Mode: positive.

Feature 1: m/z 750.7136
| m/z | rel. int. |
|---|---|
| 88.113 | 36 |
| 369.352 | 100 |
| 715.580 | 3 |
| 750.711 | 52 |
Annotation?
Probably CE 24:2, C51H88O2, as [M+NH4]+. Observed at 11.7 min.
Assigned peaks: 369.352: C27H45+ | 750.711: C51H92NO2+ (precursor)

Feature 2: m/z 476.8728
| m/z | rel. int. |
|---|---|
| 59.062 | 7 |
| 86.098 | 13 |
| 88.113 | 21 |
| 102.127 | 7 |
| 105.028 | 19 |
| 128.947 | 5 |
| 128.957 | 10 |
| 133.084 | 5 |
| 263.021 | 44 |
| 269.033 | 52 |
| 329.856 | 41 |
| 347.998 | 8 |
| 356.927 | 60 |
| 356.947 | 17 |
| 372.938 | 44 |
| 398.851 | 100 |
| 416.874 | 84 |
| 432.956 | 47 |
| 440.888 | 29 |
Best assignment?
Reads as inorganic or metal-containing ion. Observed at 15.4 min.

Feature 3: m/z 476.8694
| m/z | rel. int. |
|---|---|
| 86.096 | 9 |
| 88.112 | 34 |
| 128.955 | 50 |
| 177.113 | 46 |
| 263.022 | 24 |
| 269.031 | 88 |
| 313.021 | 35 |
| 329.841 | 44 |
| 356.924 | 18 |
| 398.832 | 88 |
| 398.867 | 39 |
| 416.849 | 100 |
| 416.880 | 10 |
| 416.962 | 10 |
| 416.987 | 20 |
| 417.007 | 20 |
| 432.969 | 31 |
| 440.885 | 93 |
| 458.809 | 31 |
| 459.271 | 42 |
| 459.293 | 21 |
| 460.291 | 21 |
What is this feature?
Precursor loses C2H4O2 to 416.849. By mass alone: 88.112 C5H14N+, 86.096 C5H12N+. Observed at 12.4 min.

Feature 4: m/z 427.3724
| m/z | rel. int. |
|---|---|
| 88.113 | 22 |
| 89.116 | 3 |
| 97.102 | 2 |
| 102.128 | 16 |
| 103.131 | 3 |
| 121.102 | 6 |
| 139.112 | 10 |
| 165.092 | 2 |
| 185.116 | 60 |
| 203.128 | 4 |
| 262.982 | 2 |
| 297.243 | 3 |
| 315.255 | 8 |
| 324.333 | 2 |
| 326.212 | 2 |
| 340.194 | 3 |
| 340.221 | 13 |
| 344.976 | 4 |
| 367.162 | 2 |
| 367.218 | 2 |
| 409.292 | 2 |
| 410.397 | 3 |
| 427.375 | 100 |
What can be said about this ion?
By mass alone: 121.102 C9H13+, 102.128 C6H16N+, 88.113 C5H14N+. Observed at 11.8 min.

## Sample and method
Organism or sample type: Homo sapiens
Material: plasma
Method: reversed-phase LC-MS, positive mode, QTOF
Treatment: rest
Clinical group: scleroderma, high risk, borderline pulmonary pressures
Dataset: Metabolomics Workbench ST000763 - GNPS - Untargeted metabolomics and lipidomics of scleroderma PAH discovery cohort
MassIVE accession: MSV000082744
